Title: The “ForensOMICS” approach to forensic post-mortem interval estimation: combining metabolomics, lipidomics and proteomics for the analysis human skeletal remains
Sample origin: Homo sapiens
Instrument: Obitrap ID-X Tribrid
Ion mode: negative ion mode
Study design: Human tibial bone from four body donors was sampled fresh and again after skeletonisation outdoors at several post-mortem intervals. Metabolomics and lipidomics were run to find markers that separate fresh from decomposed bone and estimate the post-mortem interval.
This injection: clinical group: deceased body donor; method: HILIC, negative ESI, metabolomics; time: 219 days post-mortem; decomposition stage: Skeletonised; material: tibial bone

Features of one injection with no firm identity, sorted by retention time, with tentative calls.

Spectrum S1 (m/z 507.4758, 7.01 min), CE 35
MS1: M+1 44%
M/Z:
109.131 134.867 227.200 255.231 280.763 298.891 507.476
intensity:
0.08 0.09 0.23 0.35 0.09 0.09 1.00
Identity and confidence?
Tentative formulas, best first: C33H63O3- 0.42. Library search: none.

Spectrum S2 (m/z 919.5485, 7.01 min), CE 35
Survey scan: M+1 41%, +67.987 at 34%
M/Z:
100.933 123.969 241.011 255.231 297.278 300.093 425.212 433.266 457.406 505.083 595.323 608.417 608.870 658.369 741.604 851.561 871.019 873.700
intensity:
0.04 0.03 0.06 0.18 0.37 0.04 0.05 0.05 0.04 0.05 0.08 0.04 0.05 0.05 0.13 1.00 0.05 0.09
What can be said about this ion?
Tentatively the lipid PI 35:0 (C44H85O13P, [M-H+HCOONa]-). This ion alone may not settle the call. Estimated probability 0.68.
Fragment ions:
- 255.231: C16H31O2-
- 297.278: C19H37O2-
- 457.406: C31H53O2-

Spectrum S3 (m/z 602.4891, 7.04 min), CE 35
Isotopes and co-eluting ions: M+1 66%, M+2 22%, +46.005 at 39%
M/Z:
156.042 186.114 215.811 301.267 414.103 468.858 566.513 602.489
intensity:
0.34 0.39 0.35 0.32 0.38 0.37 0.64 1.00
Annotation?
Best ion formula, uncertain: C34H69NO5P-. This ion alone may not settle the call.

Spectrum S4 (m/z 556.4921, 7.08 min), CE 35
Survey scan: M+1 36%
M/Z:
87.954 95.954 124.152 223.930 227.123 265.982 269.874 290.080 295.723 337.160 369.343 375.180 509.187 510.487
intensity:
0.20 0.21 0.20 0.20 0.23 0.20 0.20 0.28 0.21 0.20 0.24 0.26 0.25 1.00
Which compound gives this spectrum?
Best ion formula, uncertain: C33H66NO5-. Some main peaks are unassigned, so the spectrum may be mixed.

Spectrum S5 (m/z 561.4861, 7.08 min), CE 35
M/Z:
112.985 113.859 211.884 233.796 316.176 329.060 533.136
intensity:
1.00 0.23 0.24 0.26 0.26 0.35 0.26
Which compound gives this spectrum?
Composition C36H65O4-; not identified further. This scan alone may not settle the call. Some main peaks are unassigned, so the spectrum may be mixed. The spectrum may be mixed.

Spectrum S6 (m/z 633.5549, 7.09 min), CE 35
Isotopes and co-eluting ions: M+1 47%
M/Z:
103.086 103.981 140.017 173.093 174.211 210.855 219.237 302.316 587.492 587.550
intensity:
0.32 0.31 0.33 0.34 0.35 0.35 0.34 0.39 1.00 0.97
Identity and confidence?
Best ion formula, uncertain: C39H73N2O4-. Estimated probability 0.61.
Fragment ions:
- 103.086: C4H11N2O-
- 173.093: C7H13N2O3-
- 587.550: C38H71N2O2- loss of CH2O2

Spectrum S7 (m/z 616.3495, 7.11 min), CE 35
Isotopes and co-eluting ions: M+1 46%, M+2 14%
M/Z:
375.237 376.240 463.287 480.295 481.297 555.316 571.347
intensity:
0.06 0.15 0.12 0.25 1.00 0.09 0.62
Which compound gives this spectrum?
Tentative formulas, best first: C34H50NO9- 0.17. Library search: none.

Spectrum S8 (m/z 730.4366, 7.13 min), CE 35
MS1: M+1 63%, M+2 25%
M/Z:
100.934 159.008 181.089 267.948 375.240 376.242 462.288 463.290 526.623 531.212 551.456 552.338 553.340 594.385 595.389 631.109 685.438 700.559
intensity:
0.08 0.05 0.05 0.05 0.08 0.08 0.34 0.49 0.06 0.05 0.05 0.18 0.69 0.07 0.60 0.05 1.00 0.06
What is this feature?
Tentative formulas, best first: C37H64NO13- 0.48. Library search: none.

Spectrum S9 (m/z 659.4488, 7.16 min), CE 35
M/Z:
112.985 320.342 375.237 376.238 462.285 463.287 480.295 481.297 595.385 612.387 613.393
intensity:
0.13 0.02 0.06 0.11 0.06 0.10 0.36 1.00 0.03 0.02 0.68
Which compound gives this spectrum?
Composition C37H64NaO8-; not identified further. This ion alone may not settle the call. Some main peaks are unassigned, so the spectrum may be mixed. The spectrum may be mixed.

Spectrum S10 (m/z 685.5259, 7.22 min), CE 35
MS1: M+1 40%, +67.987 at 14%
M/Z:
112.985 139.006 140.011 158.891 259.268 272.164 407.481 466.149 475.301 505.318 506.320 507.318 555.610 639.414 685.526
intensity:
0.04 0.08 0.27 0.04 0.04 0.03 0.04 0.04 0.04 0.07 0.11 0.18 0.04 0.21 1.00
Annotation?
Likely the lipid PE-Cer 36:2;O2 (C38H75N2O6P, [M-H]-).

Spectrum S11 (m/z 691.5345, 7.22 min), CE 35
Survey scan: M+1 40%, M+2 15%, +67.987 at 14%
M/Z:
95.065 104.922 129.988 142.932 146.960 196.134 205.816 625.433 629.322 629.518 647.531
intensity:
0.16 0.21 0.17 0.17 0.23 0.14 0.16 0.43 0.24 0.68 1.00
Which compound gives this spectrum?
Reads as inorganic or metal-containing ion. Estimated probability 0.80.

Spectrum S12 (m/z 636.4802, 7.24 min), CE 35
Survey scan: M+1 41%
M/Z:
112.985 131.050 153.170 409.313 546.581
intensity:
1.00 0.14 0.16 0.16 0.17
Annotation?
Best ion formula, uncertain: C35H67NNaO7-. This ion alone may not settle the call. Estimated probability 0.81.
Fragment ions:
- 112.985: C2H2NaO4-
- 131.050: C9H7O-
- 409.313: C21H45O7-

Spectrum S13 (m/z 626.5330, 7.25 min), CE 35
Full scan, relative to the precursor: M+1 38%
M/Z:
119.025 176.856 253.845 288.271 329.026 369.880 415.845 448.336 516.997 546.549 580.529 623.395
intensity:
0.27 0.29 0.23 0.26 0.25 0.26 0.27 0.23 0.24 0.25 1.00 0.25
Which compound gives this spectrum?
Best ion formula, uncertain: C37H72NO6-. Some main peaks are unassigned, so the spectrum may be mixed.

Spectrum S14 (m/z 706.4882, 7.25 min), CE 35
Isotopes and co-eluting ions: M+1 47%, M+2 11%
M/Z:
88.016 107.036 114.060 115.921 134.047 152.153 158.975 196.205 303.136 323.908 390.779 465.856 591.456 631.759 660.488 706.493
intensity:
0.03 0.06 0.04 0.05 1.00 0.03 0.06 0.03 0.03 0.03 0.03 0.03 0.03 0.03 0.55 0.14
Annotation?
Best ion formula, uncertain: C41H64N5O5-. Estimated probability 0.71.
Fragment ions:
- 134.047: C5H4N5-
- 660.488: C40H62N5O3- loss of CH2O2
- 706.493: C41H64N5O5- (precursor)
Possible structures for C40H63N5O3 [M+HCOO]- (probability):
- adenosylhopane, CC(CCC1OC(n2cnc3c(N)ncnc32)C(O)C1O)C1CCC2(C)C1CCC1(C)C2CCC2C3(C)CCCC(C)(C)C3CCC21C, p=32%
- CC(CCC1OC(n2cnc3c(N)ncnc32)C(O)C1O)C1CC2CCC3(C)C(CCC4C5(C)CCCC(C)(C)C5CCC43C)C2(C)C1, p=3%
- something else, p=65%

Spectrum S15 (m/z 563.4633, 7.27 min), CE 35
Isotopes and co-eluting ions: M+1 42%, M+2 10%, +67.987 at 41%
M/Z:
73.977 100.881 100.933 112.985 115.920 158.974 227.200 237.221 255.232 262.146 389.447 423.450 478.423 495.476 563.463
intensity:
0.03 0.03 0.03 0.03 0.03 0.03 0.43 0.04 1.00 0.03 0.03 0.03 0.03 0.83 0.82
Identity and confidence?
Ion C33H64NaO5-, likely [M-H+HCOONa]- of C32H64O3; structure open. Class: Fatty Acyls. This ion alone may not settle the call. Estimated probability 0.86.
Fragment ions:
- 227.200: C14H27O2-
- 255.232: C16H31O2-
- 495.476: C32H63O3- loss of CHNaO2
- 563.463: C33H64NaO5- (precursor)
